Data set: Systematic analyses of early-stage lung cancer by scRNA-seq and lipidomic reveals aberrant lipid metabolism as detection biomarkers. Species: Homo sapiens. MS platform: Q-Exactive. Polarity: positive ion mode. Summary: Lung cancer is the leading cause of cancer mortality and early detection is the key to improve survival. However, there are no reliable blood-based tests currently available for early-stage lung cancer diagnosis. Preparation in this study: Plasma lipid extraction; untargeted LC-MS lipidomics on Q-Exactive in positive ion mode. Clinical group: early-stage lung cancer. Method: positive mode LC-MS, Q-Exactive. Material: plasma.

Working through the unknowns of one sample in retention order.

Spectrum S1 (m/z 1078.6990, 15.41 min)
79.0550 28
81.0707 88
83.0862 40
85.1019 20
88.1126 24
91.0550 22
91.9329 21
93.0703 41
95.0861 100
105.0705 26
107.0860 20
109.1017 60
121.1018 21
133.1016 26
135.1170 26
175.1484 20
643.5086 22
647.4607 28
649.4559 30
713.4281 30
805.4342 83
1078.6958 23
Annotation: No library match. No formula scored well. Small ions: 135.1170 C10H15+, 133.1016 C10H13+, 121.1018 C9H13+, 109.1017 C8H13+, 107.0860 C8H11+, 105.0705 C8H9+, 95.0861 C7H11+, 93.0703 C7H9+, 91.0550 C7H7+, 88.1126 C5H14N+, 85.1019 C6H13+, 83.0862 C6H11+, 81.0707 C6H9+, 79.0550 C6H7+.

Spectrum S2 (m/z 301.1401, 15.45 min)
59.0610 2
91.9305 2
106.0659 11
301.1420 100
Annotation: Best ion formula, uncertain: C16H22NaO4+. This scan alone may not settle the call.

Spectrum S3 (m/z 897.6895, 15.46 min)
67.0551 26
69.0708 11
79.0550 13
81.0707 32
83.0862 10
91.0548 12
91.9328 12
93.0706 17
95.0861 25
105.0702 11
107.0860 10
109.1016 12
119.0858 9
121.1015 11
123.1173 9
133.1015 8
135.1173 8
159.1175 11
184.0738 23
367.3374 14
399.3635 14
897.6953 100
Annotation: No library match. No formula scored well. Small ions: 159.1175 C12H15+, 135.1173 C10H15+, 133.1015 C10H13+, 123.1173 C9H15+, 121.1015 C9H13+, 119.0858 C9H11+, 109.1016 C8H13+, 107.0860 C8H11+, 105.0702 C8H9+, 95.0861 C7H11+, 93.0706 C7H9+, 91.0548 C7H7+, 83.0862 C6H11+, 81.0707 C6H9+, 79.0550 C6H7+, 69.0708 C5H9+, 67.0551 C5H7+.

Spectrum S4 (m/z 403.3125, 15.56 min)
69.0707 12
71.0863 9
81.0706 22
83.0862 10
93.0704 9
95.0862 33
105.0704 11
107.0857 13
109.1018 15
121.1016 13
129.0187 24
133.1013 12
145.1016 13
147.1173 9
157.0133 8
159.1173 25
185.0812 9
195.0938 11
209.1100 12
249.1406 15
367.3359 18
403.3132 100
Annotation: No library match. No formula scored well. Neutral losses: HCl to 367.3359. Small ions: 159.1173 C12H15+, 147.1173 C11H15+, 145.1016 C11H13+, 133.1013 C10H13+, 121.1016 C9H13+, 109.1018 C8H13+, 107.0857 C8H11+, 105.0704 C8H9+, 95.0862 C7H11+, 93.0704 C7H9+, 83.0862 C6H11+, 81.0706 C6H9+, 71.0863 C5H11+, 69.0707 C5H9+.

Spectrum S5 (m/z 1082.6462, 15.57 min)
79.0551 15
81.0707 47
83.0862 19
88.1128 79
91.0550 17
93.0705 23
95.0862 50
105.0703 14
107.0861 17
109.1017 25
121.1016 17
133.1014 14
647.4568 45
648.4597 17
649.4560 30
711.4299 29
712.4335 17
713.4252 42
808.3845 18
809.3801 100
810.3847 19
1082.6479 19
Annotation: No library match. No formula scored well. Small ions: 133.1014 C10H13+, 121.1016 C9H13+, 109.1017 C8H13+, 107.0861 C8H11+, 105.0703 C8H9+, 95.0862 C7H11+, 93.0705 C7H9+, 91.0550 C7H7+, 88.1128 C5H14N+, 83.0862 C6H11+, 81.0707 C6H9+, 79.0551 C6H7+.

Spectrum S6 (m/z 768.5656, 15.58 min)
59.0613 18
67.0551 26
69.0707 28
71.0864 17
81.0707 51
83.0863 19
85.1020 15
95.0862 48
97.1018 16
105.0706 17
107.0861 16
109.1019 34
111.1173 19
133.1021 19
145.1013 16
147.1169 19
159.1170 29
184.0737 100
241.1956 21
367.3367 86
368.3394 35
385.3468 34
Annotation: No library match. No formula scored well. Small ions: 133.1021 C10H13+, 111.1173 C8H15+, 109.1019 C8H13+, 107.0861 C8H11+, 105.0706 C8H9+, 97.1018 C7H13+, 95.0862 C7H11+, 85.1020 C6H13+, 83.0863 C6H11+, 81.0707 C6H9+, 71.0864 C5H11+, 69.0707 C5H9+, 67.0551 C5H7+, 59.0613 C2H7N2+.

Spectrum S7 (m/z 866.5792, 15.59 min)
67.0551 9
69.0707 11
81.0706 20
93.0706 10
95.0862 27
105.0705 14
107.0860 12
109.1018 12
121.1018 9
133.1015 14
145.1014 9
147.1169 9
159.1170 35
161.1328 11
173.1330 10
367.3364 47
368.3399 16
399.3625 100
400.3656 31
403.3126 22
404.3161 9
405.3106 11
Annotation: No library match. No formula scored well. Small ions: 173.1330 C13H17+, 161.1328 C12H17+, 145.1014 C11H13+, 133.1015 C10H13+, 121.1018 C9H13+, 109.1018 C8H13+, 107.0860 C8H11+, 105.0705 C8H9+, 95.0862 C7H11+, 93.0706 C7H9+, 81.0706 C6H9+, 69.0707 C5H9+, 67.0551 C5H7+.

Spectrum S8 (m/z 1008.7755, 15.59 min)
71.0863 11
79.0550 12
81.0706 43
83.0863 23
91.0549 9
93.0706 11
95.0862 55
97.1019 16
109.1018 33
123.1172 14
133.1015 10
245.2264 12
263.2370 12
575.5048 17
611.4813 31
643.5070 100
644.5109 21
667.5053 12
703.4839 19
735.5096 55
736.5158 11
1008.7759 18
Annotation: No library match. No formula scored well. Small ions: 133.1015 C10H13+, 123.1172 C9H15+, 109.1018 C8H13+, 97.1019 C7H13+, 95.0862 C7H11+, 93.0706 C7H9+, 91.0549 C7H7+, 83.0863 C6H11+, 81.0706 C6H9+, 79.0550 C6H7+, 71.0863 C5H11+.

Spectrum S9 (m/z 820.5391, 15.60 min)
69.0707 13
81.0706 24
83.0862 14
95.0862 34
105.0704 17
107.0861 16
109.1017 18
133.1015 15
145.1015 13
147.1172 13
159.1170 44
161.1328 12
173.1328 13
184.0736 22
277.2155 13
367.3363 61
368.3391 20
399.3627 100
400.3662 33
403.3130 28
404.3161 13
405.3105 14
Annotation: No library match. No formula scored well. Small ions: 161.1328 C12H17+, 147.1172 C11H15+, 145.1015 C11H13+, 133.1015 C10H13+, 109.1017 C8H13+, 107.0861 C8H11+, 105.0704 C8H9+, 95.0862 C7H11+, 83.0862 C6H11+, 81.0706 C6H9+, 69.0707 C5H9+.

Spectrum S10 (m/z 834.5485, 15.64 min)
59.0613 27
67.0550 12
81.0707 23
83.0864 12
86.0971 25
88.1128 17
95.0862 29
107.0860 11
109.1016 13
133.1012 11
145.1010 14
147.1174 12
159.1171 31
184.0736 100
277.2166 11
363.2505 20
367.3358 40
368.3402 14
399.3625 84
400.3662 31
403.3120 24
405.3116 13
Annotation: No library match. No formula scored well. Small ions: 147.1174 C11H15+, 109.1016 C8H13+, 107.0860 C8H11+, 95.0862 C7H11+, 88.1128 C5H14N+, 86.0971 C5H12N+, 83.0864 C6H11+, 81.0707 C6H9+, 67.0550 C5H7+, 59.0613 C2H7N2+.

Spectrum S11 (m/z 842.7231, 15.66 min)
59.0613 100
67.0550 21 C5H7+
69.0708 11 C5H9+
71.0863 7 C5H11+
79.0550 13 C6H7+
81.0706 32 C6H9+
83.0861 8 C6H11+
85.1023 5 C6H13+
91.0550 8 C7H7+
91.9298 7
93.0705 16 C7H9+
95.0862 28 C7H11+
97.1024 5 C7H13+
105.0709 5 C8H9+
107.0860 9 C8H11+
109.1018 12 C8H13+
121.1015 11 C9H13+
135.1173 6 C10H15+
184.0736 15
545.4574 14 C35H61O4+
547.4726 17 C35H63O4+
597.4866 10 C39H65O4+
Annotation: Best ion formula, uncertain: C53H96NO6+.

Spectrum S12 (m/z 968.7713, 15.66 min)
67.0551 30 C5H7+
71.0864 13 C5H11+
79.0550 31 C6H7+
81.0706 35 C6H9+
88.1128 100
89.1160 20
91.0549 46 C7H7+
93.0705 30 C7H9+
95.0862 30 C7H11+
105.0705 22 C8H9+
107.0860 11 C8H11+
109.1017 17 C8H13+
117.0703 19 C9H9+
119.0859 18 C9H11+
129.0701 12 C10H9+
131.0859 26 C10H11+
133.1014 13 C10H13+
145.1014 13 C11H13+
623.5038 85 C41H67O4+
624.5076 16
899.7122 17 C59H95O6+ (loss of C4H7N)
900.7131 24 C58H94NO6+ (loss of C5H8)
Annotation: Ion formula C63H102NO6+; adduct and structure open. This scan alone may not settle the call.

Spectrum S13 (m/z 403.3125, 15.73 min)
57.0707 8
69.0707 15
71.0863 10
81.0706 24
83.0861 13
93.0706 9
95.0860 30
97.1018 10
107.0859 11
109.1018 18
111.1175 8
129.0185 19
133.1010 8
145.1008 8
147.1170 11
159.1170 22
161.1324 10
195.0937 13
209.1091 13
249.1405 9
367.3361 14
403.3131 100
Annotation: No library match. Formula candidates: C28H39N2+ 0.11. Neutral losses: HCl to 367.3361. Small ions: 147.1170 C11H15+, 111.1175 C8H15+, 109.1018 C8H13+, 107.0859 C8H11+, 97.1018 C7H13+, 95.0860 C7H11+, 93.0706 C7H9+, 83.0861 C6H11+, 81.0706 C6H9+, 71.0863 C5H11+, 69.0707 C5H9+, 57.0707 C4H9+.

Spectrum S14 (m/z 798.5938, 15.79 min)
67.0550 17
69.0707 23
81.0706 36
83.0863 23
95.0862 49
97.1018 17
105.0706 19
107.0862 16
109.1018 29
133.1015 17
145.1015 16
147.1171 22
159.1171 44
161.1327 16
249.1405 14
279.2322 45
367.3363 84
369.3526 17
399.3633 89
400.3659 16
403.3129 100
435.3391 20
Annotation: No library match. No formula scored well. Small ions: 159.1171 C12H15+, 147.1171 C11H15+, 145.1015 C11H13+, 133.1015 C10H13+, 109.1018 C8H13+, 107.0862 C8H11+, 105.0706 C8H9+, 97.1018 C7H13+, 95.0862 C7H11+, 83.0863 C6H11+, 81.0706 C6H9+, 69.0707 C5H9+, 67.0550 C5H7+.

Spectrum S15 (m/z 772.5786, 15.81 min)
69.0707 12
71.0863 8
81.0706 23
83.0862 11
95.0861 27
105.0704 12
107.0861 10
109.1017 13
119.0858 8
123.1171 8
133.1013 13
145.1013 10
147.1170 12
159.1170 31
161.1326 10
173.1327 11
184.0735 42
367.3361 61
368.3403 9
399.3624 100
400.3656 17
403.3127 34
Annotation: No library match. No formula scored well. Small ions: 123.1171 C9H15+, 119.0858 C9H11+, 109.1017 C8H13+, 107.0861 C8H11+, 105.0704 C8H9+, 95.0861 C7H11+, 83.0862 C6H11+, 81.0706 C6H9+, 71.0863 C5H11+, 69.0707 C5H9+.
